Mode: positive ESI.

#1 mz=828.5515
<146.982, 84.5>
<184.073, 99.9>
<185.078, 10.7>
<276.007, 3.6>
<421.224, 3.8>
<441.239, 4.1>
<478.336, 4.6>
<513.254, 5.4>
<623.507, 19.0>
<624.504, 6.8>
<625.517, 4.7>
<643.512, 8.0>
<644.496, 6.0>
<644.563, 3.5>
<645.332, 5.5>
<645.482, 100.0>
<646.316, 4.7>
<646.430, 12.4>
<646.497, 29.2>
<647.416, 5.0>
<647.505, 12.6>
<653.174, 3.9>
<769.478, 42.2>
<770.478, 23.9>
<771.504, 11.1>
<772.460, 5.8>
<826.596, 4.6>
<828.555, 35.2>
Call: Ion formula probably C46H80NNaO8P+. tR 6.6 min.
Fragment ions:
828.555 C46H80NNaO8P+ precursor
770.478 C42H70NNaO8P+ (C4H10 lost)
769.478 C43H71NaO8P+ (C3H9N lost)
513.254 C24H43NaO8P+
146.982 C2H5NaO4P+

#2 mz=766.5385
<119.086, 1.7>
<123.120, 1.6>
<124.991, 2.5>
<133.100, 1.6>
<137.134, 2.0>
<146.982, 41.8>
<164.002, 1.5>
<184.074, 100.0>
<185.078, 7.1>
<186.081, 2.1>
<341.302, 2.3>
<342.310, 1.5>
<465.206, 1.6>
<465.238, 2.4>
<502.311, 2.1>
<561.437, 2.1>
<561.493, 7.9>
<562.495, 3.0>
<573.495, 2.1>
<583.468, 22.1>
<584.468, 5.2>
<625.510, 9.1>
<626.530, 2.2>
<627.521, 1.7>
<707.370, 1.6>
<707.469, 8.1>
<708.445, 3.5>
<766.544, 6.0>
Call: Ion C43H77NO8P+, likely [M+H]+ of C43H76NO8P; structure open. Class: Glycerophospholipids. A better scan would help confirm this. tR 6.7 min.
Fragment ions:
766.544 C43H77NO8P+ precursor
707.469 C40H68O8P+ (C3H9N lost)
561.493 C36H65O4+

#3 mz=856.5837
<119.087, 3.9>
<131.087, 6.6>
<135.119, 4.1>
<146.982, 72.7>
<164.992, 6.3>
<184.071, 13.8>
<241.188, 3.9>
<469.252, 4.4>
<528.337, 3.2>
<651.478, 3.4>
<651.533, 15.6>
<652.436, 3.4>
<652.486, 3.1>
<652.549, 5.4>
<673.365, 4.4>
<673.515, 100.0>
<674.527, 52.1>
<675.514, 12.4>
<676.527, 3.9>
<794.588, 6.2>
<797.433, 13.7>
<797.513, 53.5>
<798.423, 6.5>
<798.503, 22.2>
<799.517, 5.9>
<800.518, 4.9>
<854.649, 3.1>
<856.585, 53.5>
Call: Tentatively the lipid PC 40:6 (C48H84NO8P, [M+Na]+). tR 8.4 min.
Fragment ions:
856.585 C48H84NNaO8P+ precursor
800.518 C44H76NNaO8P+ (C4H8 lost)
798.503 C44H74NNaO8P+ (C4H10 lost)
797.513 C45H75NaO8P+ (C3H9N lost)
164.992 C2H7NaO5P+
146.982 C2H5NaO4P+
135.119 C10H15+
131.087 C10H11+

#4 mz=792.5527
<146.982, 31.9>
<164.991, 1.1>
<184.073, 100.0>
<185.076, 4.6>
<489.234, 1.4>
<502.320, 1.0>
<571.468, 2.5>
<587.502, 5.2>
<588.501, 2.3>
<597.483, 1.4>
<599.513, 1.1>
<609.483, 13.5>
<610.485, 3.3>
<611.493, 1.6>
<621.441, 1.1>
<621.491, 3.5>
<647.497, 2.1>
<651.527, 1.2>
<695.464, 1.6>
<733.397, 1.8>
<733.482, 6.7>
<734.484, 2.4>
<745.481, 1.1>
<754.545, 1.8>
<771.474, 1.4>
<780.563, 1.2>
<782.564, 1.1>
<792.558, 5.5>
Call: Ion formula probably C45H79NO8P+. tR 7.4 min.
Fragment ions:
792.558 C45H79NO8P+ precursor
733.482 C42H70O8P+ (C3H9N lost)
184.073 C5H15NO4P+
146.982 C4H4O4P+

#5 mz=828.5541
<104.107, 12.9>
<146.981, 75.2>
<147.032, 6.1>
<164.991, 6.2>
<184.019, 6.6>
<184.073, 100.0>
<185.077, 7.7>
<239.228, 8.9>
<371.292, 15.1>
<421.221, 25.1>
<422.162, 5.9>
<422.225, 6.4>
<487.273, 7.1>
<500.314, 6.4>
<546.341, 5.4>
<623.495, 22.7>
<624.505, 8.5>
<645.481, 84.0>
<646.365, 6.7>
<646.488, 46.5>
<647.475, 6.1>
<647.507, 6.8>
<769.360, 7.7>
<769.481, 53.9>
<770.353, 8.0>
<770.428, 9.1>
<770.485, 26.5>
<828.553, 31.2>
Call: The ion is C46H80NNaO8P+. A better scan would help confirm this. tR 6.5 min.
Fragment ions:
828.553 C46H80NNaO8P+ precursor
769.481 C43H71NaO8P+ (C3H9N lost)
164.991 C2H7NaO5P+
146.981 C2H5NaO4P+
104.107 C5H14NO+

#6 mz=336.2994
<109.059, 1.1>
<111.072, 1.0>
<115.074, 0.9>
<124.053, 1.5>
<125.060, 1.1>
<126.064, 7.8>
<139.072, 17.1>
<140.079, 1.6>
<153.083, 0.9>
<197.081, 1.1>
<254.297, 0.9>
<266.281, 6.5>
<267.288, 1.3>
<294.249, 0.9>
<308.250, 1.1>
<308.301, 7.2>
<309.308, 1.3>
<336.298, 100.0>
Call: Ion formula probably C20H38N3O+. A better scan would help confirm this. tR 6.2 min.
Fragment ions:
336.298 C20H38N3O+ precursor
266.281 C18H36N+ (C2H2N2O lost)

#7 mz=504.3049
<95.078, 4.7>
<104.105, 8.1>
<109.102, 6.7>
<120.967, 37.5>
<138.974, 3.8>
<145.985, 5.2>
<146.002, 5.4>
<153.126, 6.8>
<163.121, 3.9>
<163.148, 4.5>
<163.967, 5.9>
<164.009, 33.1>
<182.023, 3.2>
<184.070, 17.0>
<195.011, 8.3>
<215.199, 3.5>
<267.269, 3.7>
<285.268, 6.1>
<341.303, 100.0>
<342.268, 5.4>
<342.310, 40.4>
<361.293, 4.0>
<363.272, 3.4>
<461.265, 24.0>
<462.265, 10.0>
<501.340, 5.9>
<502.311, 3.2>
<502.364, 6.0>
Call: Likely the lipid LPE 18:0 (C23H48NO7P, [M+Na]+). tR 6.3 min.
Fragment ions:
461.265 C21H43NaO7P+ (C2H5N lost)
341.303 C21H41O3+
163.148 C12H19+
146.002 C4H5NO3P+
120.967 C2H2O4P+
109.102 C8H13+

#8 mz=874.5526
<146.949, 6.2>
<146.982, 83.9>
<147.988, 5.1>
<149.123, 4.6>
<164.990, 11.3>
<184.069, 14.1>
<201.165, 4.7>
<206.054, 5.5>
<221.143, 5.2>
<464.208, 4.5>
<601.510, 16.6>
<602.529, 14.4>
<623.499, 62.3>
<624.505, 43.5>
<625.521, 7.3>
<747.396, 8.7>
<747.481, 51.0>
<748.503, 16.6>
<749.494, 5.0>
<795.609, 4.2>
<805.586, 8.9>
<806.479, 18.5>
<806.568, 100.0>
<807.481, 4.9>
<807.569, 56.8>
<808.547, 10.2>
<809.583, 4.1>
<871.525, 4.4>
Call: Ion formula probably C47H82NNaO10P+. Another ion of the same compound would help confirm this. tR 8.5 min.
Fragment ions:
206.054 C5H14NNaO4P+
201.165 C15H21+
147.988 C3H2NO6+
146.982 C2H5NaO4P+
146.949 C3O5P+

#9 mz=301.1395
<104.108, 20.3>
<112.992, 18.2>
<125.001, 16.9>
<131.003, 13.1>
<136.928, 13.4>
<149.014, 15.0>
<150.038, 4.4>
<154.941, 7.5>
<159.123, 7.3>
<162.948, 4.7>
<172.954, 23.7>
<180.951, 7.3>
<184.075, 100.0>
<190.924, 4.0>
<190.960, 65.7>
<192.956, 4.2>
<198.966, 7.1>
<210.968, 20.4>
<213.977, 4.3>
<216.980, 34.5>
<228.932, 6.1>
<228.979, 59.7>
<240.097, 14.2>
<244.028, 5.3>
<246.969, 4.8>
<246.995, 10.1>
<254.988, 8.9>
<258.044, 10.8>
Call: Probably not a sample metabolite as such: calcium adduct ion, CaC10H26N2O4Na+. tR 6.4 min.

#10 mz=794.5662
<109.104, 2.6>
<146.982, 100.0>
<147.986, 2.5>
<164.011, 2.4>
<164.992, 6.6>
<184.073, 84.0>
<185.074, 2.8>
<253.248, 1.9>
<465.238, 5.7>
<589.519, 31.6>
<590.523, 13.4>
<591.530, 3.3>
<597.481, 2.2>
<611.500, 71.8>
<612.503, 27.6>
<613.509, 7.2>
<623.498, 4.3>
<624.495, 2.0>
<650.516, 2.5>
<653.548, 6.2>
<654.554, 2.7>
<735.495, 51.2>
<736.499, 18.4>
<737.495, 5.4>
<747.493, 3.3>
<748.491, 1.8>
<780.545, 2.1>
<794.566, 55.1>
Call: The ion is C45H81NO8P+. A better scan would help confirm this. tR 8.5 min.
Fragment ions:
794.566 C45H81NO8P+ precursor
735.495 C42H72O8P+ (C3H9N lost)
589.519 C38H69O4+
465.238 C25H38O6P+

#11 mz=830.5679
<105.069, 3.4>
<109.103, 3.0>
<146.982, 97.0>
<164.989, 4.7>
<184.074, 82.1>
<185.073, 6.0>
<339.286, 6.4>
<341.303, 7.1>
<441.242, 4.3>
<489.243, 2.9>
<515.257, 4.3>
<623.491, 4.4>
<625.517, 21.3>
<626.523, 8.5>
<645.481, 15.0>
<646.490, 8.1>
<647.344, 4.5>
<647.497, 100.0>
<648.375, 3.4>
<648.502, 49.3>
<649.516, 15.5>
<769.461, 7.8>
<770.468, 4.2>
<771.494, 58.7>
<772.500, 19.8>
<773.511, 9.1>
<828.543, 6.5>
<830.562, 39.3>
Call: Ion C46H82NNaO8P+, likely [M+Na]+ of C46H82NO8P; structure open. tR 7.9 min.
Fragment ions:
830.562 C46H82NNaO8P+ precursor
773.511 C43H75NaO8P+ (C3H7N lost)
771.494 C43H73NaO8P+ (C3H9N lost)
341.303 C21H41O3+
146.982 C2H5NaO4P+

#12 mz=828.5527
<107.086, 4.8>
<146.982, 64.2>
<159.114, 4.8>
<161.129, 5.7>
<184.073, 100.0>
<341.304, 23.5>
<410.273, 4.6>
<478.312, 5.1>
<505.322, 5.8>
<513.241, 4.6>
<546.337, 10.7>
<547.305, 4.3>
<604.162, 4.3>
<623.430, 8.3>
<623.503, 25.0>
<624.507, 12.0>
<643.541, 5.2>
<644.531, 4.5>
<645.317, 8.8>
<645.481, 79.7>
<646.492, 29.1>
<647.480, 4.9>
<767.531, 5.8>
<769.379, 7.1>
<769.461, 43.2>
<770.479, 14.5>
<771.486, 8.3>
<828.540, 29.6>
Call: Tentatively the lipid PC 40:9 (C48H78NO8P, [M+H]+). tR 6.3 min.
Fragment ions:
770.479 C44H69NO8P+ (C4H10 lost)
767.531 C47H76O6P+ (CH3NO2 lost)
513.241 C29H38O6P+
341.304 C21H41O3+
184.073 C5H15NO4P+
146.982 C4H4O4P+
107.086 C8H11+

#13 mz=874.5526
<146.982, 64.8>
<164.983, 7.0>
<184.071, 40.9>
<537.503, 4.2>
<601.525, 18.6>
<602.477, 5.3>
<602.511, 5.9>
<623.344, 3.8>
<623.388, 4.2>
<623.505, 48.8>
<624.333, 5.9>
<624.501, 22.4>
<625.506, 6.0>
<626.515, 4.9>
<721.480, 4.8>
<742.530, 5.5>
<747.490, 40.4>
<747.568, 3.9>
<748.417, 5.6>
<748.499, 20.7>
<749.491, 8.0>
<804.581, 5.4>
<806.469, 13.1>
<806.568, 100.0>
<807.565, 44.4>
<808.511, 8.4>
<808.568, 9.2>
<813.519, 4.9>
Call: Ion formula probably C47H82NNaO10P+. Another ion of the same compound would help confirm this. tR 8.4 min.
Fragment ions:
748.417 C38H64NNaO10P+
146.982 C2H5NaO4P+

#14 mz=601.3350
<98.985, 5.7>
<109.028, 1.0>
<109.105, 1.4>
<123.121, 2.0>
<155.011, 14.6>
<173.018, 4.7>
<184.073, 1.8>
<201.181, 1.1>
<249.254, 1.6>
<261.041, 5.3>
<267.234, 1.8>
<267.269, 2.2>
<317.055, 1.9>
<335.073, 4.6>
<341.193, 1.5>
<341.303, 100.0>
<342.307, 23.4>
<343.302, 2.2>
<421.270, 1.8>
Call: Likely the lipid LPI 18:0 (C27H53O12P, [M+H]+). tR 6.7 min.
Fragment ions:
341.303 C21H41O3+
335.073 C9H20O11P+
261.041 C13H9O6+
155.011 C3H8O5P+
98.985 H4O4P+

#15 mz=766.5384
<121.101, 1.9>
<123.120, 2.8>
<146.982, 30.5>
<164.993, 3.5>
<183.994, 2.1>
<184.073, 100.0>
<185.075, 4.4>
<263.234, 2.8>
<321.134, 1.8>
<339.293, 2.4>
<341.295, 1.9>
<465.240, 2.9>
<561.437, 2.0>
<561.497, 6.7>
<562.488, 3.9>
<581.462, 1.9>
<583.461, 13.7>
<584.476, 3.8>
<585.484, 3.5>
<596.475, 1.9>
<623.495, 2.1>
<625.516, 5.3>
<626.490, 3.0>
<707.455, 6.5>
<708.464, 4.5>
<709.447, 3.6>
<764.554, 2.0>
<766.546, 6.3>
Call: The ion is C43H77NO8P+. Class: Glycerophospholipids. A better scan would help confirm this. tR 6.6 min.
Fragment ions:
766.546 C43H77NO8P+ precursor
708.464 C39H67NO8P+ (C4H10 lost)
184.073 C5H15NO4P+

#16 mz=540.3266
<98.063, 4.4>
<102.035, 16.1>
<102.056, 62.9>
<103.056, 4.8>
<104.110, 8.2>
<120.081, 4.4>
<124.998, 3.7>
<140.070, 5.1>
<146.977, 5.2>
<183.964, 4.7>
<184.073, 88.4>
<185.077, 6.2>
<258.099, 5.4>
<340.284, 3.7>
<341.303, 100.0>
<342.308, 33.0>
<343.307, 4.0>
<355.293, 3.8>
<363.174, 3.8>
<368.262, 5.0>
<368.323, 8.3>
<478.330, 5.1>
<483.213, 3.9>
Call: Ion formula probably C25H51NO9P+. A better scan would help confirm this. tR 6.6 min.
Ranked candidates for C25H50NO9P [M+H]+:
CCCCCCCCCCCCCCCCCC(=O)OCC(O)COP(=O)(O)OCC(NC)C(=O)O, p=0.26
CCCCCCCCCCCCCCCCCC(=O)OCC(O)COP(=O)(O)OCC(N)C(=O)OC, p=0.16
CCCCCCCCCCCCCCCCCC(=O)OCC(O)COP(=O)(O)OC(C)C(N)C(=O)O, p=0.15
other, p=0.43
Fragment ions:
478.330 C24H49NO6P+ (CH2O3 lost)
341.303 C21H41O3+
258.099 C11H16NO6+
184.073 C5H15NO4P+
183.964 C2H3NO7P+
140.070 C7H10NO2+
120.081 C8H10N+
103.056 C8H7+
102.056 C4H8NO2+
102.035 C7H4N+

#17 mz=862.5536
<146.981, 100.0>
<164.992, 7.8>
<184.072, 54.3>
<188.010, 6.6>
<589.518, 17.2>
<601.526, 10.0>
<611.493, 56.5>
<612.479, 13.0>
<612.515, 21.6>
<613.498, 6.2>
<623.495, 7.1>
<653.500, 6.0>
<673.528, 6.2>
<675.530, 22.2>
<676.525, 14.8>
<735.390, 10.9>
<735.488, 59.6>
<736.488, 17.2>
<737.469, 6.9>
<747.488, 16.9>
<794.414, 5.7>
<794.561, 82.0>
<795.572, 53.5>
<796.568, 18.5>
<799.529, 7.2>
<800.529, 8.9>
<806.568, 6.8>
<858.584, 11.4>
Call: Ion formula probably C46H82NNaO10P+. Another ion of the same compound would help confirm this. tR 8.6 min.
Fragment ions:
164.992 C2H7NaO5P+
146.981 C2H5NaO4P+

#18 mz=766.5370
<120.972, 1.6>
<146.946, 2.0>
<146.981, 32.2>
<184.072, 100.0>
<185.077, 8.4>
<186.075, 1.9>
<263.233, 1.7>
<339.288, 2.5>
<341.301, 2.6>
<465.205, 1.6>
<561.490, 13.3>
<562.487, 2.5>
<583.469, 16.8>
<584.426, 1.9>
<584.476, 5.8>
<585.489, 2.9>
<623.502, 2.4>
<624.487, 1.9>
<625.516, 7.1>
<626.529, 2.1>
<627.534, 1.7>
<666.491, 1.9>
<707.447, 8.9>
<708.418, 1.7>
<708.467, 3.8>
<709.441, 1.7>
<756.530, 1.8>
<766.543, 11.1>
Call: The ion is C43H77NO8P+. A better scan would help confirm this. tR 6.7 min.
Fragment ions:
766.543 C43H77NO8P+ precursor
561.490 C36H65O4+
184.072 C5H15NO4P+

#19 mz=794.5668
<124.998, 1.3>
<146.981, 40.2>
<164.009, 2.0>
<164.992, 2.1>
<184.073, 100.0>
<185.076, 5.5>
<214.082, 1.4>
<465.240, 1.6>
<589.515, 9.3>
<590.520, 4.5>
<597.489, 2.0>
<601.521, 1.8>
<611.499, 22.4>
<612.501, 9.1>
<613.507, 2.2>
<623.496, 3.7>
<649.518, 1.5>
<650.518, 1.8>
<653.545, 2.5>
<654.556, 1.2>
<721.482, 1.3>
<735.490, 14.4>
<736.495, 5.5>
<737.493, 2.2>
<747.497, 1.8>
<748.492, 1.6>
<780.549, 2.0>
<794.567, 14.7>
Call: Ion C45H81NO8P+, likely [M+H]+ of C45H80NO8P; structure open. Class: Glycerophospholipids. A better scan would help confirm this. tR 8.4 min.
Fragment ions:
735.490 C42H72O8P+ (C3H9N lost)
184.073 C5H15NO4P+

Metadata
Source given for the study: animalia
Acquired on: maXis
Preparation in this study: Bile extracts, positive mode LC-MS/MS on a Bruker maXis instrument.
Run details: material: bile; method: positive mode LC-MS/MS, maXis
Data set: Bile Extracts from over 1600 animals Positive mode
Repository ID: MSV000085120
